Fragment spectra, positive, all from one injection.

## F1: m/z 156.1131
111.0917=100 [C6H11N2+ loss of CH3NO] 156.1132=17 [C7H14N3O+ precursor] 84.0808=14 [C5H10N+ loss of C2H4N2O] 112.0755=6 [C6H10NO+ loss of CH4N2]
Annotation: C7H14N3O+; most likely C7H13N3O as [M+H]+. No structure assigned. Retention 9.3 min. Collision energy 30.

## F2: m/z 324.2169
149.0231=100 [C8H5O3+] 220.1846=9 205.0869=8 260.8123=6 314.8530=6 137.1281=6
Annotation: The ion is C18H30NO4+. Class: Benzene and substituted derivatives. This scan alone may not settle the call. Retention 9.3 min. Collision energy 30.

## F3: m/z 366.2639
88.1121=100 [C5H14N+] 71.0855=5 [C5H11+]
Annotation: Best ion formula, uncertain: C21H36NO4+. Retention 9.3 min. Collision energy 30.

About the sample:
Organism: Homo sapiens
MS platform: Thermo Q Exactive HF hybrid Orbitrap
Study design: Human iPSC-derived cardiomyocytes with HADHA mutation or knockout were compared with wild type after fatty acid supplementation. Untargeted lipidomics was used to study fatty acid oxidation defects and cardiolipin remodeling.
Genotype: wild type
Mass range: lowmz
Method: reversed phase C18, positive mode
Treatment: fatty acid supplementation
Material: iPSC-derived cardiomyocytes
Time: 12 days
Data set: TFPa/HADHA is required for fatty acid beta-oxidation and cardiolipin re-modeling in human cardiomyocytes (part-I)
